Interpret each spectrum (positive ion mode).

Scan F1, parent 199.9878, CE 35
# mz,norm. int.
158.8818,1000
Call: Likely inorganic or metal-containing ion. Retention time: 2176 s.

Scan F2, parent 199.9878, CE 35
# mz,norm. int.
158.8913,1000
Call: Likely inorganic or metal-containing ion. Retention time: 2179 s.

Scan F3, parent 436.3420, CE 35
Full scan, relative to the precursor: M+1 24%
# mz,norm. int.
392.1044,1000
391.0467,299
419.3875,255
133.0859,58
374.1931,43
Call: Tentative composition C26H46NO4+. Some main peaks are unassigned, so the spectrum may be mixed. Retention time: 2185 s.

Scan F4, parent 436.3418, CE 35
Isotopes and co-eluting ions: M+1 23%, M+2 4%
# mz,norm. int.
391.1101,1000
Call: Tentative composition C26H46NO4+. Some main peaks are unassigned, so the spectrum may be mixed. Retention time: 2188 s.

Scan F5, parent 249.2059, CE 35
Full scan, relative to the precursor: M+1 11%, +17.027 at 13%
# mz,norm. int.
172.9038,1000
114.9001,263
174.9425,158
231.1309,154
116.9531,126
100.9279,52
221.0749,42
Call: Likely inorganic or metal-containing ion. A better scan would help confirm this. Retention time: 2192 s.

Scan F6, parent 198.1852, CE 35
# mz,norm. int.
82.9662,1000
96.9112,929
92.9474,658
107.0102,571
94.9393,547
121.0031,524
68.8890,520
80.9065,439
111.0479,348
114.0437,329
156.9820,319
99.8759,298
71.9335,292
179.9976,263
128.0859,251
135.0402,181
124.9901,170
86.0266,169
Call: Tentative composition C12H24NO+. Some main peaks are unassigned, so the spectrum may be mixed. Retention time: 2192 s.

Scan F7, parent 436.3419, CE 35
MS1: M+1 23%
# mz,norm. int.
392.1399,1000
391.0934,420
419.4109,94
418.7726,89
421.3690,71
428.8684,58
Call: Tentative composition C26H46NO4+. Some main peaks are unassigned, so the spectrum may be mixed. Retention time: 2192 s.

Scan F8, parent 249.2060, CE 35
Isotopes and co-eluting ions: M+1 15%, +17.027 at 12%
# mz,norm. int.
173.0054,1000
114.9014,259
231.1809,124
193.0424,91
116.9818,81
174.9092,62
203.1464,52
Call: Likely inorganic or metal-containing ion. A better scan would help confirm this. Retention time: 2198 s.

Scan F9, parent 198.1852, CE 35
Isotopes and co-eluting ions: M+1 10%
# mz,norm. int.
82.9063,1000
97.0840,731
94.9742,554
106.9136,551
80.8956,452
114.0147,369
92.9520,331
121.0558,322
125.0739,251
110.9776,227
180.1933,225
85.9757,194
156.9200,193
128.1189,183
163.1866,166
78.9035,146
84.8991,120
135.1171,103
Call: Tentative composition C12H24NO+. Some main peaks are unassigned, so the spectrum may be mixed. Retention time: 2198 s.

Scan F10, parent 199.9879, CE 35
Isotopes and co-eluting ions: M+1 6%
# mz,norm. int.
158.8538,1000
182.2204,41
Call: Likely inorganic or metal-containing ion. Retention time: 2208 s.

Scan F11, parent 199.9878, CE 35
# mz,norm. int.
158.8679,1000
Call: Likely inorganic or metal-containing ion. Retention time: 2211 s.

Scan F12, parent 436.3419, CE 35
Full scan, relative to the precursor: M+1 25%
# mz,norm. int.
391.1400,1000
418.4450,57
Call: Tentative composition C26H46NO4+. Some main peaks are unassigned, so the spectrum may be mixed. Retention time: 2214 s.

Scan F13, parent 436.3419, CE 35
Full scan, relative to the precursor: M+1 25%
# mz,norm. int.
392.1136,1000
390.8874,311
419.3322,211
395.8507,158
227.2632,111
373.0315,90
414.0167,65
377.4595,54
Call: Tentative composition C26H46NO4+. Some main peaks are unassigned, so the spectrum may be mixed. Retention time: 2215 s.

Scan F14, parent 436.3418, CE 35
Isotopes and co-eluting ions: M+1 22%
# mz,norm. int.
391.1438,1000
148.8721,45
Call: Tentative composition C26H46NO4+. Some main peaks are unassigned, so the spectrum may be mixed. Retention time: 2218 s.

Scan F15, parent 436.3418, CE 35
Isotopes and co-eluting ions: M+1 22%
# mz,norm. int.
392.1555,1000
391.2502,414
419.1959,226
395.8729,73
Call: Tentative composition C26H46NO4+. Some main peaks are unassigned, so the spectrum may be mixed. Retention time: 2218 s.

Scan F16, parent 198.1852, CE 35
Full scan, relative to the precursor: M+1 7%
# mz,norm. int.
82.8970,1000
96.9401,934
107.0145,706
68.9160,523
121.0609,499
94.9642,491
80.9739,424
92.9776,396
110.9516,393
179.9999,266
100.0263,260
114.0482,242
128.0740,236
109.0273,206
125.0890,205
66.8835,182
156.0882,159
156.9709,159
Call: Tentative composition C12H24NO+. Some main peaks are unassigned, so the spectrum may be mixed. Retention time: 2221 s.

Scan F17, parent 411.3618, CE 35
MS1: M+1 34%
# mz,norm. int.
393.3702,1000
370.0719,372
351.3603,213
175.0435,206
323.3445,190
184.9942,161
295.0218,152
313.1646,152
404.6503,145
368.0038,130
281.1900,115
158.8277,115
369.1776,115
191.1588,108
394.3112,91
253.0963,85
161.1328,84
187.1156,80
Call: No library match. No confident formula. Retention time: 2222 s.

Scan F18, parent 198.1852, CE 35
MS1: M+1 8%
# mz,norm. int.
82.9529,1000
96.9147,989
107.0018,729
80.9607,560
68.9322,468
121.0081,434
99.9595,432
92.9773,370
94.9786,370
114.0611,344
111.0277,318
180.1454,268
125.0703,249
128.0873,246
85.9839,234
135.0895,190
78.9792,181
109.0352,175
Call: Tentative composition C12H24NO+. Some main peaks are unassigned, so the spectrum may be mixed. Retention time: 2228 s.

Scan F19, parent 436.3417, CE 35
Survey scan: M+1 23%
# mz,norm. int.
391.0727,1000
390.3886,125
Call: Tentative composition C26H46NO4+. Some main peaks are unassigned, so the spectrum may be mixed. Retention time: 2240 s.

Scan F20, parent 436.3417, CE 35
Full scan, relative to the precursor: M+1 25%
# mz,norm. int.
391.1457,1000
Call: Tentative composition C26H46NO4+. Some main peaks are unassigned, so the spectrum may be mixed. Retention time: 2243 s.

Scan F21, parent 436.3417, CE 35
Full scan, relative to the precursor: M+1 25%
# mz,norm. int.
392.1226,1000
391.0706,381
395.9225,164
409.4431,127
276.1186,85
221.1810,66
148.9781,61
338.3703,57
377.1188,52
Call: Tentative composition C26H46NO4+. Some main peaks are unassigned, so the spectrum may be mixed. Retention time: 2244 s.

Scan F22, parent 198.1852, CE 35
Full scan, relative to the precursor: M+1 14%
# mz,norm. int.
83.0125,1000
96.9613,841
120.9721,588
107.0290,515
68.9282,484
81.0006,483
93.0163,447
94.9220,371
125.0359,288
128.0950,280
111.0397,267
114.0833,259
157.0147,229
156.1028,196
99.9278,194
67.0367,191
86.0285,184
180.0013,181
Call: Tentative composition C12H24NO+. Some main peaks are unassigned, so the spectrum may be mixed. Retention time: 2253 s.

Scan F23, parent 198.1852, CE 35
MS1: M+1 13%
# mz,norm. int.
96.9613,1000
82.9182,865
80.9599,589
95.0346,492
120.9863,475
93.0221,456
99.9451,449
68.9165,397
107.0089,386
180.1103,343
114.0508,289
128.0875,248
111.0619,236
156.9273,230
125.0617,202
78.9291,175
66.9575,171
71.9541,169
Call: Tentative composition C12H24NO+. Some main peaks are unassigned, so the spectrum may be mixed. Retention time: 2257 s.

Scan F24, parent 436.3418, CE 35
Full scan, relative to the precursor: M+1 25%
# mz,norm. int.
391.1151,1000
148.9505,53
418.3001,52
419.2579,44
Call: Tentative composition C26H46NO4+. Some main peaks are unassigned, so the spectrum may be mixed. Retention time: 2269 s.

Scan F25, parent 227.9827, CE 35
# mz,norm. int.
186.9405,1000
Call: Likely inorganic or metal-containing ion. Retention time: 2270 s.

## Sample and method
Acquired on: LTQ-FT (Thermo Fisher Scientific)
Sample: blank or medium control
Study: LC-MS analysis of parsley
